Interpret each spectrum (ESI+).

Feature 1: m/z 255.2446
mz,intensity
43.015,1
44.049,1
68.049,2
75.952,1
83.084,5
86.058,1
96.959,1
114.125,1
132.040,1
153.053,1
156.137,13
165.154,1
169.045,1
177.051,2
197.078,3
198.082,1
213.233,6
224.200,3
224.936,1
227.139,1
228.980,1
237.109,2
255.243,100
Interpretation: Precursor loses CH5N to 224.200. Likely formula C15H30N2O ([M+H]+, ion C15H31N2O+). This scan alone may not settle the call. Estimated probability 0.90. Observed at 3.0 min.

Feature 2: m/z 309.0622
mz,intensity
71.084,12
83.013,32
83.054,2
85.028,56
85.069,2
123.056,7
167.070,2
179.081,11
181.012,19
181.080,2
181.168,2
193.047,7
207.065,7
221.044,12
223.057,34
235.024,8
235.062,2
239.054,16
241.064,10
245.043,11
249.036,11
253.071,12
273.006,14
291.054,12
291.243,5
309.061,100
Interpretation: Precursor loses CH2O2 + H2O to 245.043. Low-mass fragments fit 85.028 C4H5O2+, 83.013 C4H3O2+, 71.084 C5H11+. Formula: undetermined. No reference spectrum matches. Observed at 3.0 min.

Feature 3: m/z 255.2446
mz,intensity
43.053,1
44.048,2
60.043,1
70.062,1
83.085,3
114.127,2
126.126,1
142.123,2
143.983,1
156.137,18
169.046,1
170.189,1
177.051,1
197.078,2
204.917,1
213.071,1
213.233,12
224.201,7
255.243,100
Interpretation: Likely formula C15H30N2O ([M+H]+, ion C15H31N2O+). This scan alone may not settle the call. Estimated probability 0.90. Observed at 3.0 min.

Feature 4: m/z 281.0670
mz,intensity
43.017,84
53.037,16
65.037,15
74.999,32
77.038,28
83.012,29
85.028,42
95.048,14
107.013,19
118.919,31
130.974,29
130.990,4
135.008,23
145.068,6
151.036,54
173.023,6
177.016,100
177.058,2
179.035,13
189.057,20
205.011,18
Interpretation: Composition C13H13O7+; not identified further. This scan alone may not settle the call. Observed at 3.0 min.

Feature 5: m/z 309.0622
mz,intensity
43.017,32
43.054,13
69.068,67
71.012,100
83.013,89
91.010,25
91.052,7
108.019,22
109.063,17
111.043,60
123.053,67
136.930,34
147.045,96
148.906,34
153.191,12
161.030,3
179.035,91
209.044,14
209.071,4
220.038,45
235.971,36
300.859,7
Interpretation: Ion formula probably C14H13O8+. This scan alone may not settle the call. Observed at 3.0 min.

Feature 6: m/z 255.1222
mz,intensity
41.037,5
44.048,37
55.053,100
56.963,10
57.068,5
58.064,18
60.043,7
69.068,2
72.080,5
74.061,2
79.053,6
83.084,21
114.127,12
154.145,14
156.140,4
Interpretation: Low-mass fragments fit 79.053 C6H7+, 72.080 C4H10N+, 58.064 C3H8N+, 55.053 C4H7+, 44.048 C2H6N+. Formula: undetermined. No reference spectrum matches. Observed at 3.0 min.

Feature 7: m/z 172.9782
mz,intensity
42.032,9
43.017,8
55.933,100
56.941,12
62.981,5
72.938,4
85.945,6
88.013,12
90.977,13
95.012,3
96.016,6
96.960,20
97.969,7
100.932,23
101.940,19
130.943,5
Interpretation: Likely inorganic or metal-containing ion. Estimated probability 0.80. Observed at 3.0 min.

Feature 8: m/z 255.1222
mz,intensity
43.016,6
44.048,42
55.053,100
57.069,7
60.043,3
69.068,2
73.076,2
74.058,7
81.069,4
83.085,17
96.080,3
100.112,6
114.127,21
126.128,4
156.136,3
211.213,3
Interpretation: Low-mass fragments fit 100.112 C6H14N+, 83.085 C6H11+, 57.069 C4H9+, 55.053 C4H7+, 44.048 C2H6N+. Formula: undetermined. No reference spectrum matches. Observed at 3.0 min.

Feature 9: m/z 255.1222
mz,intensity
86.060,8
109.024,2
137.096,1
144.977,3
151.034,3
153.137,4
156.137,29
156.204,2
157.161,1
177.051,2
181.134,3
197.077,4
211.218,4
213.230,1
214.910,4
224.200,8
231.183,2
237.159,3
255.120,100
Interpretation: Low-mass fragments fit 153.137 C9H17N2+, 137.096 C9H13O+, 86.060 C4H8NO+. Formula: undetermined. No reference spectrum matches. Observed at 3.1 min.

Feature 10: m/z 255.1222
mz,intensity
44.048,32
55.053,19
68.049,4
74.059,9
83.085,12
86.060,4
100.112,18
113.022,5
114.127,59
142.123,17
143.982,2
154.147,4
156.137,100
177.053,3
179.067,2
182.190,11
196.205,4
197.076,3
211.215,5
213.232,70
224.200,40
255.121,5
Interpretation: Low-mass fragments fit 100.112 C6H14N+, 83.085 C6H11+, 74.059 C3H8NO+, 55.053 C4H7+, 44.048 C2H6N+. Formula: undetermined. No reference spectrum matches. Observed at 3.0 min.

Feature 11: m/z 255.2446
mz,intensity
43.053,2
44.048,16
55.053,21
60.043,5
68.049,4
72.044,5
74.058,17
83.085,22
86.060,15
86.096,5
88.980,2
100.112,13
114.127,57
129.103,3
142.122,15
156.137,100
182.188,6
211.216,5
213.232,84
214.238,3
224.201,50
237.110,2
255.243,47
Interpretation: Precursor loses CH5N to 224.201, C2H2O to 213.232. Likely formula C15H30N2O ([M+H]+, ion C15H31N2O+). Estimated probability 0.71. Observed at 3.0 min.

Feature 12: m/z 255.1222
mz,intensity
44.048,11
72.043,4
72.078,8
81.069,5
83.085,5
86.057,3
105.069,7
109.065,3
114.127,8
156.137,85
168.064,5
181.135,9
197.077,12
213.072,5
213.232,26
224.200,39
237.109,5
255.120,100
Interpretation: Low-mass fragments fit 105.069 C8H9+, 83.085 C6H11+, 81.069 C6H9+, 44.048 C2H6N+. Formula: undetermined. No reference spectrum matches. Observed at 3.0 min.

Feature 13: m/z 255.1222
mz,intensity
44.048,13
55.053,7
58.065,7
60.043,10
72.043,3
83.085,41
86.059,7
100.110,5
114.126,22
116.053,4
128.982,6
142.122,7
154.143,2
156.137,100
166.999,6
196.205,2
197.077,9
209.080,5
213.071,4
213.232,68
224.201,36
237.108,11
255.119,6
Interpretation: Precursor loses H2O to 237.108. Low-mass fragments fit 114.126 C7H16N+, 86.059 C4H8NO+, 83.085 C6H11+, 58.065 C3H8N+, 55.053 C4H7+, 44.048 C2H6N+. Formula: undetermined. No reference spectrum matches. Observed at 3.0 min.

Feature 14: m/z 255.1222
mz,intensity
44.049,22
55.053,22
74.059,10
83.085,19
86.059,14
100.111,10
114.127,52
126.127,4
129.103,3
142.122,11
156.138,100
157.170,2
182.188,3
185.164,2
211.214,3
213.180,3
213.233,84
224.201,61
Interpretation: Low-mass fragments fit 100.111 C6H14N+, 86.059 C4H8NO+, 83.085 C6H11+, 74.059 C3H8NO+, 55.053 C4H7+, 44.049 C2H6N+. Formula: undetermined. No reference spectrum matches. Observed at 3.0 min.

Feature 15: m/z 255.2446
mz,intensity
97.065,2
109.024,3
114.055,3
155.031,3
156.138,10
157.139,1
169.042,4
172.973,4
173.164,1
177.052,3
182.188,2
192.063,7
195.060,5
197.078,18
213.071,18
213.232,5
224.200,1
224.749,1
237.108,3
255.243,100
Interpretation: Precursor loses C2H2O to 213.232. Composition C15H31N2O+; not identified further. This scan alone may not settle the call. Observed at 3.1 min.

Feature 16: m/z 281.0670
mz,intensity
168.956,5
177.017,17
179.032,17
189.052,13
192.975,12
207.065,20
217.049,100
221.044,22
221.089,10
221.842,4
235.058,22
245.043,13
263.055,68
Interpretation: Precursor loses 2 H2O to 245.043, CH2O2 to 235.058, CH2O2 + H2O to 217.049. Ion formula probably C13H13O7+. Another ion of the same compound would help confirm this. Estimated probability 0.80. Observed at 3.0 min.

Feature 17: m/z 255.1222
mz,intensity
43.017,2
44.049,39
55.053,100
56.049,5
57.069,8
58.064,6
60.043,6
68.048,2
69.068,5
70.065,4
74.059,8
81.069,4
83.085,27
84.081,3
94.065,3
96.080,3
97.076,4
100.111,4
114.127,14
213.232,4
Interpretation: Low-mass fragments fit 83.085 C6H11+, 60.043 C2H6NO+, 58.064 C3H8N+, 57.069 C4H9+, 56.049 C3H6N+, 55.053 C4H7+, 44.049 C2H6N+. Formula: undetermined. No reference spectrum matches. Observed at 3.0 min.

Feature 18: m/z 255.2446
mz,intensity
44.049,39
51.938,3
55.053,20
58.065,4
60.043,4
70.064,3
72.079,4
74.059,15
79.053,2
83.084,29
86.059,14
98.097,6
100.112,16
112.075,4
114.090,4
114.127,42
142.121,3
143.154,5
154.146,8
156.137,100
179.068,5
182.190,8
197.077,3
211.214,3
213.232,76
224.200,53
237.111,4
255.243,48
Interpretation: Precursor loses CH5N to 224.200, C2H2O to 213.232. Likely formula C15H30N2O ([M+H]+, ion C15H31N2O+). Estimated probability 0.70. Observed at 3.0 min.

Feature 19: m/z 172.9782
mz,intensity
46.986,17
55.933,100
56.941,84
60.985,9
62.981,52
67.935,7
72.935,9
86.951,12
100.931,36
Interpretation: Likely inorganic or metal-containing ion. Estimated probability 0.80. Observed at 3.0 min.

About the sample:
Organism: Aspergillus parvulus
Acquired on: 6545 Q-TOF LC/MS
Setting: agar plate screening
Medium: malt extract autolysate agar
Strain: IBT 22039
Title: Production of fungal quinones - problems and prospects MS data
